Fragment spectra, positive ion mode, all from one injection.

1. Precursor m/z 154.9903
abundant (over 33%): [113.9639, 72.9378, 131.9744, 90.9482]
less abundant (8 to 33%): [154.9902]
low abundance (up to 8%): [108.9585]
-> Likely inorganic or metal-containing ion. Observed at 226 s.

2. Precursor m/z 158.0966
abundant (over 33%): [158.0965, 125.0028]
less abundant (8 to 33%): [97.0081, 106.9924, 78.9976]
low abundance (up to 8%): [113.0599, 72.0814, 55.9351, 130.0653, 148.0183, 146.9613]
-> Fragments with one fitting formula: 130.0653 C9H8N+. No formula scored well. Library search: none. Observed at 203 s.

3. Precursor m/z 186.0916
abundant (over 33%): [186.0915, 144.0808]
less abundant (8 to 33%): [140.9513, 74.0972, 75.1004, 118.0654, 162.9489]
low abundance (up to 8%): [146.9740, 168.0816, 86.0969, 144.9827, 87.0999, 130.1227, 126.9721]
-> Likely formula C12H11NO ([M+H]+, ion C12H12NO+). Observed at 221 s.

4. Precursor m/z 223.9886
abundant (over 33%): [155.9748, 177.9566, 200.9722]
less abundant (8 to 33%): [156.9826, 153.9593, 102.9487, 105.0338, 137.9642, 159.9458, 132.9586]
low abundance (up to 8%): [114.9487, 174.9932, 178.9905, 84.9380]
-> Likely inorganic or metal-containing ion. Observed at 220 s.

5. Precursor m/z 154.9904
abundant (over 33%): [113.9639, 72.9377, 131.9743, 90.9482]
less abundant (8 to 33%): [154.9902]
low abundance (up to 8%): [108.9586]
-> Likely inorganic or metal-containing ion. Observed at 220 s.

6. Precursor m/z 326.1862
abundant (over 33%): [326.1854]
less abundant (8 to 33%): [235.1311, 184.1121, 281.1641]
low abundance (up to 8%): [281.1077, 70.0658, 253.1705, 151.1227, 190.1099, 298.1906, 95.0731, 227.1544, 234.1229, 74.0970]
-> Ion formula probably C19H24N3O2+. Observed at 208 s.
Peak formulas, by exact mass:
- 326.1854 C19H24N3O2+ precursor
- 253.1705 C17H21N2+ (loss of C2H3NO2)
- 235.1311 C12H17N3O2+•
- 227.1544 C15H19N2+ (loss of C4H5NO2)
- 190.1099 C11H14N2O+•
- 184.1121 C13H14N+ (loss of C6H10N2O2)
- 151.1227 C9H15N2+ (loss of C10H9NO2)
- 74.0970 C4H12N+
- 70.0658 C4H8N+

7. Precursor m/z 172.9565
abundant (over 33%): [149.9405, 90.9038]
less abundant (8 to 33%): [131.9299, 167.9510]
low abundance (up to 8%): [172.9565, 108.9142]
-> Likely inorganic or metal-containing ion. Observed at 221 s.

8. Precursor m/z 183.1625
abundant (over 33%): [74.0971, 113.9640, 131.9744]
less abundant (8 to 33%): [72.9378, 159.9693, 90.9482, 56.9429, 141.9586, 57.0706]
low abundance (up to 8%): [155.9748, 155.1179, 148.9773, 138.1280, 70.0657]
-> Fragments with one fitting formula: 138.1280 C9H16N+. No formula scored well. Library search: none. Observed at 219 s.

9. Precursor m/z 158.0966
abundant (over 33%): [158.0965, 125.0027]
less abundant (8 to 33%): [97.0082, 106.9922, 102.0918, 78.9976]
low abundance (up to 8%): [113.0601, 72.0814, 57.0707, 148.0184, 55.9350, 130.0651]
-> Ion formula probably C11H12N+. Possibly formed in the source. Much of the strong signal is not assigned to this ion. Observed at 222 s.

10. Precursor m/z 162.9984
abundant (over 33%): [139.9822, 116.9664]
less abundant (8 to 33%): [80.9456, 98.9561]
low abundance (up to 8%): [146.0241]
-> Likely inorganic or metal-containing ion. Observed at 212 s.

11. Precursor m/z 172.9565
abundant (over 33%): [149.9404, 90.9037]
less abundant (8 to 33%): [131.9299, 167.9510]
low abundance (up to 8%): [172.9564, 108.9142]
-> Likely inorganic or metal-containing ion. Observed at 216 s.

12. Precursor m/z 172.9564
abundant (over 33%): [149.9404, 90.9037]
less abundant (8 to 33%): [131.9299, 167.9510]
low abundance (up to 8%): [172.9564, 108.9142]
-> Likely inorganic or metal-containing ion. Observed at 210 s.

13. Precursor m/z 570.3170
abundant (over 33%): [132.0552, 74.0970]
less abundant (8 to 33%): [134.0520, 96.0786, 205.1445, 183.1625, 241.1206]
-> Ranked ion formulas (unconfirmed): C27H50NNaO8P+, score 0.77. Top candidate: [M+Na]+ of C27H50NO8P. Assuming C27H50NNaO8P+: main product ions: 205.1445 C10H21O4+, 96.0786 C4H11NNa+, 74.0970 C4H12N+. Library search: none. Observed at 220 s.

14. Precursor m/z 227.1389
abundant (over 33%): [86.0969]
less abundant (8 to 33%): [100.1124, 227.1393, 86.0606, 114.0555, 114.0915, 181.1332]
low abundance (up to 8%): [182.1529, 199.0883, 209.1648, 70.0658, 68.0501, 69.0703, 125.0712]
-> Likely formula C11H18N2O3 ([M+H]+, ion C11H19N2O3+). Likely class: Carboxylic acids and derivatives. Observed at 204 s.
Peak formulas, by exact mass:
- 227.1393 C11H19N2O3+ precursor
- 181.1332 C10H17N2O+ (loss of CH2O2)
- 125.0712 C6H9N2O+ (loss of C5H10O2)
- 114.0915 C6H12NO+ (loss of C5H7NO2)
- 114.0555 C5H8NO2+ (loss of C6H11NO)
- 100.1124 C6H14N+ (loss of C5H5NO3)
- 86.0969 C5H12N+ (loss of C6H7NO3)
- 86.0606 C4H8NO+ (loss of C7H11NO2)
- 70.0658 C4H8N+ (loss of C7H11NO3)
- 69.0703 C5H9+ (loss of C6H10N2O3)
- 68.0501 C4H6N+ (loss of C7H13NO3)
Chance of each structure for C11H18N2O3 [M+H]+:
- cyclo(L-Leu-L-4-Hyp), CC(C)CC1NC(=O)C2CC(O)CN2C1=O (0.15)
- CC(C)CC1NC(=O)C2C(O)CCN2C1=O (0.11)
- CCC(C)C1NC(=O)C2CC(O)CN2C1=O (0.06)
- CCC(C)C1NC(=O)C2C(O)CCN2C1=O (0.04)
- CC(C)CC1N=C(O)C2CCC(O)N2C1=O (0.03)
- other (0.61)

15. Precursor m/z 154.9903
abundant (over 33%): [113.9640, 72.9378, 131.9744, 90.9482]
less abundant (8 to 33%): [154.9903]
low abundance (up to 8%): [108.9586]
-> Likely inorganic or metal-containing ion. Observed at 206 s.

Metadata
Sample origin: Bacillus subtilis
Study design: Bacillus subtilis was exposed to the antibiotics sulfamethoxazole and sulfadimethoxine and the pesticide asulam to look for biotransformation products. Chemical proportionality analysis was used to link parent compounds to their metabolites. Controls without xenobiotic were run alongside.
Treatment: sulfamethoxazole
Dataset: ChemProp2-Xenobiotic Metabolism
MassIVE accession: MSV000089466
